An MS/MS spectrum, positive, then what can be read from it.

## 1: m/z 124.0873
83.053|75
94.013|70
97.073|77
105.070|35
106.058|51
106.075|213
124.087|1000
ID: Composition C6H10N3+; not identified further. This scan alone may not settle the call. tR 6.0 min.

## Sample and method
Species named by the depositors: Escherichia coli
MS platform: maXis 4G
Study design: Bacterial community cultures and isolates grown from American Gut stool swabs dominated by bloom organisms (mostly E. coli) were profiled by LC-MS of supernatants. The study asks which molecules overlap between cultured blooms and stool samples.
Medium: tryptic soy broth
Material: culture supernatant
Extract: solid-phase extraction, methanol eluate
Data set: AMG Bloom Attack
Tags: bacteria, cultures, bloom
